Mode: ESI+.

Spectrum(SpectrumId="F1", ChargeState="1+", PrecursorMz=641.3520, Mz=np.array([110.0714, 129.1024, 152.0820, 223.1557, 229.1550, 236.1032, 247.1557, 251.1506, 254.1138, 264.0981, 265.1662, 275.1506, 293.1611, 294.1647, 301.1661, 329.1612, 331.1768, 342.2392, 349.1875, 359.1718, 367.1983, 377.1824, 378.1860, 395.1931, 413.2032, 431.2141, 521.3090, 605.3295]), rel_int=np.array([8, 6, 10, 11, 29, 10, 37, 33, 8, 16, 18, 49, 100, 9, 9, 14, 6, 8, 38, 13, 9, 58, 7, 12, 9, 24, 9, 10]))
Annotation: Likely formula C29H48N6O10 ([M+H]+, ion C29H49N6O10+). This scan alone may not settle the call. Observed at 2.8 min.
Assigned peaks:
- 110.0714 = C5H8N3+
- 152.0820 = C7H10N3O+
- 223.1557 = C11H19N4O+
- 229.1550 = C11H21N2O3+
- 236.1032 = C11H14N3O3+
- 247.1557 = C13H19N4O+
- 251.1506 = C12H19N4O2+
- 254.1138 = C11H16N3O4+
- 264.0981 = C12H14N3O4+
- 265.1662 = C13H21N4O2+
- 275.1506 = C14H19N4O2+
- 293.1611 = C14H21N4O3+
- 301.1661 = C16H21N4O2+
- 329.1612 = C17H21N4O3+
- 331.1768 = C17H23N4O3+
- 342.2392 = C17H32N3O4+
- 349.1875 = C17H25N4O4+
- 367.1983 = C17H27N4O5+
- 413.2032 = C18H29N4O7+
- 431.2141 = C18H31N4O8+
- 605.3295 = C29H45N6O8+ (loss of 2 H2O)

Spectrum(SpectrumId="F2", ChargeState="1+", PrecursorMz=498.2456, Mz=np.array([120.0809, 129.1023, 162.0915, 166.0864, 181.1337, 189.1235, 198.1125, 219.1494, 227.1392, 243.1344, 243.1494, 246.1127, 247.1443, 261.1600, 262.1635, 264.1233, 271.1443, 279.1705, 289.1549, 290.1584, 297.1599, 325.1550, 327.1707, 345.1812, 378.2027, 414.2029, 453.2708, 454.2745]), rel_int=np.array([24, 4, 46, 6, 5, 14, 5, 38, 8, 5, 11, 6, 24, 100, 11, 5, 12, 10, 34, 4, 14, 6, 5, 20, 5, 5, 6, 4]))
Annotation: Likely formula C23H35N3O9 ([M+H]+, ion C23H36N3O9+). Observed at 2.8 min.
Assigned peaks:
- 162.0915 = C10H12NO+
- 166.0864 = C9H12NO2+
- 181.1337 = C10H17N2O+
- 189.1235 = C8H17N2O3+
- 198.1125 = C10H16NO3+
- 219.1494 = C13H19N2O+
- 227.1392 = C11H19N2O3+
- 243.1344 = C11H19N2O4+
- 243.1494 = C15H19N2O+
- 246.1127 = C14H16NO3+
- 247.1443 = C14H19N2O2+
- 261.1600 = C15H21N2O2+
- 264.1233 = C14H18NO4+
- 271.1443 = C16H19N2O2+
- 279.1705 = C15H23N2O3+
- 289.1549 = C16H21N2O3+
- 345.1812 = C19H25N2O4+ (loss of C4H11NO5)
- 378.2027 = C19H28N3O5+ (loss of C4H8O4)
- 414.2029 = C22H28N3O5+ (loss of CH8O4)

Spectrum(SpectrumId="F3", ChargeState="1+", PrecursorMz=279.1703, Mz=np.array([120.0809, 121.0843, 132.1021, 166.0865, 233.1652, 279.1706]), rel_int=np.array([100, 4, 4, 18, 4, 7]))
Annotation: [M+H]+ of C15H22N2O3; a weak lead is 2-[[(2S)-2-amino-3-phenylpropanoyl]amino]hexanoic acid, CCCCC(NC(=O)C(N)Cc1ccccc1)C(=O)O or something close to it. Observed at 2.8 min.
Assigned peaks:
- 132.1021 = C6H14NO2+ (loss of C9H9NO)
- 166.0865 = C9H12NO2+ (loss of C6H11NO)
- 279.1706 = C15H23N2O3+ precursor

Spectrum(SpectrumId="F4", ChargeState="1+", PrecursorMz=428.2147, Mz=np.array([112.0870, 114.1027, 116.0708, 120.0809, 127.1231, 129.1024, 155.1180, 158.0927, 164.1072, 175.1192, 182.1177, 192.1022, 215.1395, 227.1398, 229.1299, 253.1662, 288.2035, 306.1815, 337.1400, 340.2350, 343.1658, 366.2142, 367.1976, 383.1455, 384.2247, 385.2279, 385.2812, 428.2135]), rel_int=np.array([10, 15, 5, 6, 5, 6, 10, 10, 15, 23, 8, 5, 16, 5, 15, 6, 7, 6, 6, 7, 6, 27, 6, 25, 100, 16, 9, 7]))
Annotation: Mass differences fit CO2 to 384.2247. Fragments with one fitting formula: 164.1072 C10H14NO+, 158.0927 C6H12N3O2+, 155.1180 C8H15N2O+, 127.1231 C7H15N2+, 116.0708 C5H10NO2+, 114.1027 C5H12N3+, 112.0870 C5H10N3+. Observed at 2.8 min.

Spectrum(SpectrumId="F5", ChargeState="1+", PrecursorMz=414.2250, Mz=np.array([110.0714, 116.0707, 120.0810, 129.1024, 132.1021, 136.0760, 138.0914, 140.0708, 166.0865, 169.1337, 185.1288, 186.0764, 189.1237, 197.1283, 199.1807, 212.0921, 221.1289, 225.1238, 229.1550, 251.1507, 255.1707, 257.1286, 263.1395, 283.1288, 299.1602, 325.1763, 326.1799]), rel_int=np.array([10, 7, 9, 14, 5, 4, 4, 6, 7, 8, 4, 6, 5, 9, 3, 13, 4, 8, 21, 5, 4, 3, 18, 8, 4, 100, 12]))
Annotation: Tentative composition C19H32N3O7+. Observed at 2.8 min.
Assigned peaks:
- 110.0714 = C5H8N3+
- 116.0707 = C5H10NO2+
- 132.1021 = C6H14NO2+
- 140.0708 = C7H10NO2+
- 166.0865 = C9H12NO2+
- 169.1337 = C9H17N2O+
- 185.1288 = C9H17N2O2+
- 186.0764 = C8H12NO4+
- 189.1237 = C8H17N2O3+
- 197.1283 = C10H17N2O2+
- 212.0921 = C10H14NO4+
- 225.1238 = C11H17N2O3+ (loss of C8H15NO4)
- 229.1550 = C11H21N2O3+ (loss of C8H11NO4)
- 255.1707 = C13H23N2O3+ (loss of C6H9NO4)
- 263.1395 = C14H19N2O3+ (loss of C5H13NO4)
- 283.1288 = C13H19N2O5+ (loss of C6H13NO2)
- 325.1763 = C16H25N2O5+ (loss of C3H7NO2)

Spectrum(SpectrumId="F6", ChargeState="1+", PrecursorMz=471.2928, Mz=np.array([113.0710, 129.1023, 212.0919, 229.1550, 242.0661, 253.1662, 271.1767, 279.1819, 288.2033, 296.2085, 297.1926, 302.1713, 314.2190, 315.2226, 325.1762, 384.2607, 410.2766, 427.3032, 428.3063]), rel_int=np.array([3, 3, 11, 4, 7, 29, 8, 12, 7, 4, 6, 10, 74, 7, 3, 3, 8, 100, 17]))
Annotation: Mass differences fit CO2 to 427.3032. Observed at 2.8 min.

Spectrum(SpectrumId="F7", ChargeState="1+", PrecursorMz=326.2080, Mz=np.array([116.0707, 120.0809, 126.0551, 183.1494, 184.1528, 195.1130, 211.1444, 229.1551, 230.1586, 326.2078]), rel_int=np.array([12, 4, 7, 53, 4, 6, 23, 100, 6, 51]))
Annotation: [M+H]+ of C16H27N3O4; a weak lead is Pro-Pro-Ile, CCC(C)C(NC(=O)C1CCCN1C(=O)C1CCCN1)C(=O)O or something close to it. Observed at 2.8 min.
Candidates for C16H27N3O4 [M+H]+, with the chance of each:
- 0.20 Pro-Ile-Pro, CCC(C)C(NC(=O)C1CCCN1)C(=O)N1CCCC1C(=O)O
- 0.11 Pro-Pro-Ile, CCC(C)C(NC(=O)C1CCCN1C(=O)C1CCCN1)C(=O)O
- 0.08 Pro-Leu-Pro, CC(C)CC(NC(=O)C1CCCN1)C(=O)N1CCCC1C(=O)O
- 0.05 Pro-Pro-Leu, CC(C)CC(NC(=O)C1CCCN1C(=O)C1CCCN1)C(=O)O
- 0.56 something else
Assigned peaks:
- 116.0707 = C5H10NO2+
- 126.0551 = C6H8NO2+
- 183.1494 = C10H19N2O+ (loss of C6H9NO3)
- 195.1130 = C10H15N2O2+ (loss of C6H13NO2)
- 211.1444 = C11H19N2O2+ (loss of C5H9NO2)
- 229.1551 = C11H21N2O3+ (loss of C5H7NO)
- 326.2078 = C16H28N3O4+ precursor

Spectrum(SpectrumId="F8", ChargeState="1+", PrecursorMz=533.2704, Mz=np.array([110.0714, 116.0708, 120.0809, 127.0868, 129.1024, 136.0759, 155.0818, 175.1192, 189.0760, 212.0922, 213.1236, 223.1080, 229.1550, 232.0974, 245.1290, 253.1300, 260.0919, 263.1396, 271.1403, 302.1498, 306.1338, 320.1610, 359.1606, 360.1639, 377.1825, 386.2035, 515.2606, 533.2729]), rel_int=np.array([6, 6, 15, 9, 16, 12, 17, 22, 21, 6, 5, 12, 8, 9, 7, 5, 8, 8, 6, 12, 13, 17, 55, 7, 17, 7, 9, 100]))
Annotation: Likely formula C25H36N6O7 ([M+H]+, ion C25H37N6O7+). Observed at 2.8 min.
Assigned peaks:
- 110.0714 = C5H8N3+
- 116.0708 = C5H10NO2+
- 127.0868 = C6H11N2O+
- 155.0818 = C7H11N2O2+
- 175.1192 = C6H15N4O2+
- 189.0760 = C8H13O5+
- 212.0922 = C10H14NO4+
- 213.1236 = C10H17N2O3+
- 223.1080 = C11H15N2O3+
- 229.1550 = C11H21N2O3+
- 232.0974 = C13H14NO3+
- 245.1290 = C14H17N2O2+
- 253.1300 = C11H17N4O3+
- 260.0919 = C14H14NO4+
- 263.1396 = C14H19N2O3+
- 271.1403 = C11H19N4O4+
- 302.1498 = C16H20N3O3+
- 306.1338 = C16H20NO5+
- 320.1610 = C16H22N3O4+
- 359.1606 = C19H23N2O5+ (loss of C6H14N4O2)
- 377.1825 = C18H25N4O5+ (loss of C7H12N2O2)
- 386.2035 = C16H28N5O6+ (loss of C9H9NO)
- 515.2606 = C25H35N6O6+ (loss of H2O)
- 533.2729 = C25H37N6O7+ precursor

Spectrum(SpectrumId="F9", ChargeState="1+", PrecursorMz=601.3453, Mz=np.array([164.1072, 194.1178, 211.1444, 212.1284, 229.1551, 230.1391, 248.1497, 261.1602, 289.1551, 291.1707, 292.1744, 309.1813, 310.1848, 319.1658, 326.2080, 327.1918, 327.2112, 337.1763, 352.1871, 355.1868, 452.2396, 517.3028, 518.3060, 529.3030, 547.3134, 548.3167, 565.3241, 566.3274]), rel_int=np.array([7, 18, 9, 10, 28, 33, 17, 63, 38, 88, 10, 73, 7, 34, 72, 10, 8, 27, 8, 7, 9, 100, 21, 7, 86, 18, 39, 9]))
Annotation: Likely formula C28H48N4O10 ([M+H]+, ion C28H49N4O10+). Observed at 2.8 min.
Assigned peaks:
- 164.1072 = C10H14NO+
- 194.1178 = C11H16NO2+
- 211.1444 = C11H19N2O2+
- 212.1284 = C11H18NO3+
- 229.1551 = C11H21N2O3+
- 230.1391 = C11H20NO4+
- 248.1497 = C11H22NO5+
- 261.1602 = C15H21N2O2+
- 289.1551 = C16H21N2O3+
- 291.1707 = C16H23N2O3+
- 309.1813 = C16H25N2O4+
- 319.1658 = C17H23N2O4+
- 326.2080 = C16H28N3O4+
- 327.1918 = C16H27N2O5+
- 337.1763 = C17H25N2O5+
- 352.1871 = C17H26N3O5+
- 355.1868 = C17H27N2O6+
- 452.2396 = C22H34N3O7+ (loss of C6H15NO3)
- 547.3134 = C28H43N4O7+ (loss of 3 H2O)
- 565.3241 = C28H45N4O8+ (loss of 2 H2O)

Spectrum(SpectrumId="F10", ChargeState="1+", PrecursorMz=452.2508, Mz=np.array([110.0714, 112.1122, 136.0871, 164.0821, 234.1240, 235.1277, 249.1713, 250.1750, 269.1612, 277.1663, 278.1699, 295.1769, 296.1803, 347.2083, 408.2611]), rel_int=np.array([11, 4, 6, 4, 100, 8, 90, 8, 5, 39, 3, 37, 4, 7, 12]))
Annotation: Tentative composition C21H34N5O6+. Observed at 2.8 min.
Assigned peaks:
- 110.0714 = C5H8N3+
- 164.0821 = C8H10N3O+
- 234.1240 = C12H16N3O2+
- 249.1713 = C13H21N4O+
- 269.1612 = C12H21N4O3+ (loss of C9H13NO3)
- 277.1663 = C14H21N4O2+ (loss of C7H13NO4)
- 295.1769 = C14H23N4O3+ (loss of C7H11NO3)
- 347.2083 = C18H27N4O3+ (loss of C3H7NO3)
- 408.2611 = C20H34N5O4+ (loss of CO2)

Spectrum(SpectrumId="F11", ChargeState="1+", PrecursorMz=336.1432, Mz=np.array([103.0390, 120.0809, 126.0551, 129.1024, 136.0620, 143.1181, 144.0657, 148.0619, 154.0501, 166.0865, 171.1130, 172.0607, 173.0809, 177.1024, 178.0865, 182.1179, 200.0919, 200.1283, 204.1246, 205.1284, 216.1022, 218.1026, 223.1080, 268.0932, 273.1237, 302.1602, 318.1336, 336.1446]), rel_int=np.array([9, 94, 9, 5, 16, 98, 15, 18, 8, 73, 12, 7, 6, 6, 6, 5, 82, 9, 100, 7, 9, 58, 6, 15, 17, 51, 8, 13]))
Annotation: Tentative composition C17H22NO6+. This scan alone may not settle the call. Observed at 2.8 min.

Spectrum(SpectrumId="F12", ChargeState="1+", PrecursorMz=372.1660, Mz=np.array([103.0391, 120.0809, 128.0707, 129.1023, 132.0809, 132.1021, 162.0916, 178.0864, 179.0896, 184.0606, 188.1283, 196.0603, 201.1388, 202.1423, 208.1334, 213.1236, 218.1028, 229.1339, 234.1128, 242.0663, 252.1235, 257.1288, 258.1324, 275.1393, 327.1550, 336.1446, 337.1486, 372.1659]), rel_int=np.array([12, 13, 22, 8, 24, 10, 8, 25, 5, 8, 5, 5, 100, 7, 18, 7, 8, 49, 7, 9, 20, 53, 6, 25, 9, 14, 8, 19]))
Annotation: The ion is C17H26NO8+. This scan alone may not settle the call. Much of the strong signal is not assigned to this ion. Observed at 2.9 min.

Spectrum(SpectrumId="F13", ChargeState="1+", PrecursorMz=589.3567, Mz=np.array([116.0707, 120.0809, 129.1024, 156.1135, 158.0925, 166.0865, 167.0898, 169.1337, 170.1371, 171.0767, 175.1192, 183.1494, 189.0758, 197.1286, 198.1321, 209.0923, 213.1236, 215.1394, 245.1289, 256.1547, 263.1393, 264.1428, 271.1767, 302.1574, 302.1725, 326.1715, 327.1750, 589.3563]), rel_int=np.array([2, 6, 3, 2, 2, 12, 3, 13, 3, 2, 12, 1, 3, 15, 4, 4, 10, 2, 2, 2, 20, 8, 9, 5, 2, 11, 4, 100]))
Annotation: Likely formula C26H48N6O9 ([M+H]+, ion C26H49N6O9+). This scan alone may not settle the call. Observed at 2.9 min.
Candidates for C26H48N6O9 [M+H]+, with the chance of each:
- 0.12 CC(=O)N(O)CCCCCNC(=O)CCC(=O)N(O)CCCCCNC(=O)CCC(=O)N(O)CCCCCNC=O
- 0.03 CC(=O)NCCCCN(O)C(=O)CCC(=O)NCCCCCN(O)C(=O)CCC(=O)NCCCCCN(O)C(C)=O (in silico)
- 0.85 something else
Assigned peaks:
- 116.0707 = C5H10NO2+
- 156.1135 = C7H14N3O+
- 158.0925 = C6H12N3O2+
- 166.0865 = C9H12NO2+
- 169.1337 = C9H17N2O+
- 171.0767 = C7H11N2O3+
- 175.1192 = C6H15N4O2+
- 183.1494 = C10H19N2O+
- 189.0758 = C8H13O5+
- 197.1286 = C10H17N2O2+
- 209.0923 = C10H13N2O3+
- 213.1236 = C10H17N2O3+
- 215.1394 = C10H19N2O3+
- 245.1289 = C14H17N2O2+
- 256.1547 = C13H22NO4+
- 263.1393 = C14H19N2O3+
- 271.1767 = C12H23N4O3+
- 326.1715 = C15H24N3O5+
- 589.3563 = C26H49N6O9+ precursor

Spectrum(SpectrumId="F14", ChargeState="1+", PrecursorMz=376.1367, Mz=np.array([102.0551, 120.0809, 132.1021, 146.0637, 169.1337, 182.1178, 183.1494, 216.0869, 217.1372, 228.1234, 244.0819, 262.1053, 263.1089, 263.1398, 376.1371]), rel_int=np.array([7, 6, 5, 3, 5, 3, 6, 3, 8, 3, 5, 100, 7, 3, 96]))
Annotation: Tentative composition C17H23NNaO7+. Observed at 2.9 min.
Assigned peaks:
- 102.0551 = C4H8NO2+
- 132.1021 = C6H14NO2+
- 244.0819 = C10H14NO6+ (loss of C7H9NaO)
- 262.1053 = C12H17NNaO4+ (loss of C5H6O3)
- 376.1371 = C17H23NNaO7+ precursor

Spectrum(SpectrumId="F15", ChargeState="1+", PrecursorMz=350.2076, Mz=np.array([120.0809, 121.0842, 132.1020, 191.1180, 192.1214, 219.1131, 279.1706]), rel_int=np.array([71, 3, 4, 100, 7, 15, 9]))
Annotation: [M+H]+ of C18H27N3O4; a weak lead is Ala-Phe-Leu, CC(C)CC(NC(=O)C(Cc1ccccc1)NC(=O)C(C)N)C(=O)O or something close to it. Observed at 2.9 min.
Candidates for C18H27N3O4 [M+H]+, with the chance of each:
- 0.11 Ala-Phe-Leu, CC(C)CC(NC(=O)C(Cc1ccccc1)NC(=O)C(C)N)C(=O)O
- 0.06 Ala-Phe-Ile, CCC(C)C(NC(=O)C(Cc1ccccc1)NC(=O)C(C)N)C(=O)O
- 0.83 something else
Assigned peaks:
- 132.1020 = C6H14NO2+
- 191.1180 = C11H15N2O+ (loss of C7H13NO3)
- 219.1131 = C12H15N2O2+ (loss of C6H13NO2)
- 279.1706 = C15H23N2O3+ (loss of C3H5NO)

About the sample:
Source: Paenibacillus sp. BK673
Acquired on: Q Exactive
Sample: extract: methanol-water (1:1); medium: R2A; method: C18 reverse phase, positive mode, Q Exactive; strain: Paenibacillus sp. BK673; material: culture supernatant
Dataset: Populus trees 153 microbial isolates
Repository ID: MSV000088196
